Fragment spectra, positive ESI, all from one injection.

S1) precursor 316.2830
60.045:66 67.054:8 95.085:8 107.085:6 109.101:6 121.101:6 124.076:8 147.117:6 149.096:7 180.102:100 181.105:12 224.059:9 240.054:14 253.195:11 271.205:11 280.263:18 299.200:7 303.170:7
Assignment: C18H38NO3+; most likely C18H37NO3 as [M+H]+. No structure assigned. Some main peaks are unassigned, so the spectrum may be mixed. It comes off at 4.5 min.

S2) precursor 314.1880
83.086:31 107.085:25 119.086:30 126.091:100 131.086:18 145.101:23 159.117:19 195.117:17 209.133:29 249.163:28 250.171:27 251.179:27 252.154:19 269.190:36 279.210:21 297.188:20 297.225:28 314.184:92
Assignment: Neutral losses: CH2O2 + H2O to 250.171. Fragments with one fitting formula: 159.117 C12H15+, 145.101 C11H13+, 131.086 C10H11+, 119.086 C9H11+, 107.085 C8H11+, 83.086 C6H11+. It comes off at 2.9 min.

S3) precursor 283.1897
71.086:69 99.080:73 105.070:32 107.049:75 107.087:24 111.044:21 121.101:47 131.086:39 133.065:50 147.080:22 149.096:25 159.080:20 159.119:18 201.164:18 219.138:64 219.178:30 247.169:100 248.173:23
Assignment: C16H27O4+; most likely C16H26O4 as [M+H]+. No structure assigned. Estimated probability 0.82. It comes off at 3.2 min.
Structure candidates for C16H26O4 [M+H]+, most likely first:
CCCCCC(=O)C=CC1C(O)CC2OC(OC)CC21: 0.11
CCCCCC(=O)CCC1C(O)CC2OC(=O)CCC21 (in silico): 0.06
none of these: 0.83
Fragment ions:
m/z 71.086 C5H11+
m/z 99.080 C6H11O+ (C10H16O3 lost)
m/z 105.070 C8H9+ (C8H18O4 lost)
m/z 107.049 C7H7O+ (C9H20O3 lost)
m/z 107.087 C8H11+ (C8H16O4 lost)
m/z 111.044 C6H7O2+ (C10H20O2 lost)
m/z 121.101 C9H13+ (C7H14O4 lost)
m/z 131.086 C10H11+ (C6H16O4 lost)
m/z 133.065 C9H9O+ (C7H18O3 lost)
m/z 147.080 C10H11O+ (C6H16O3 lost)
m/z 149.096 C10H13O+ (C6H14O3 lost)
m/z 201.164 C15H21+ (CH6O4 lost)
m/z 219.138 C14H19O2+ (C2H8O2 lost)
m/z 247.169 C16H23O2+ (2 H2O lost)

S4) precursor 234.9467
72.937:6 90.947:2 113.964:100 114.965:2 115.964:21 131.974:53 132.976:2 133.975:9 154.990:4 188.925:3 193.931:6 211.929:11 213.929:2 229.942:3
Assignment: Likely inorganic or metal-containing ion. Estimated probability 0.80. It comes off at 7.9 min.

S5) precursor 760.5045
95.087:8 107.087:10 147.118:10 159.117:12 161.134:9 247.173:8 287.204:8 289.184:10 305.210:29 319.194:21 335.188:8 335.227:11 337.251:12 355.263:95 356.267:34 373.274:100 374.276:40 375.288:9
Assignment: Fragments with one fitting formula: 159.117 C12H15+, 107.087 C8H11+, 95.087 C7H11+. It comes off at 4.4 min.

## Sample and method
Organism or sample type: Mus musculus
Instrument: Q-Exactive
Preparation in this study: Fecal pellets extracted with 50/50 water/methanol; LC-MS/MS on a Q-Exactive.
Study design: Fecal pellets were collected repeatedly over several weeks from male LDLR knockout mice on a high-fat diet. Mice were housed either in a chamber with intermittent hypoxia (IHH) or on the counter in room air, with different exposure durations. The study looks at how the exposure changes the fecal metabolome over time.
Sample: cage: 3; time: collection 6; latitude and longitude as deposited: 32.84 N, 117.26 W; material: feces; setting: On counter; medium: high-fat diet; extract: 50/50 water/methanol; dose: 8 weeks; genotype: LDLR knockout; treatment: room air control
Study: Mouse Fecal Metabolites
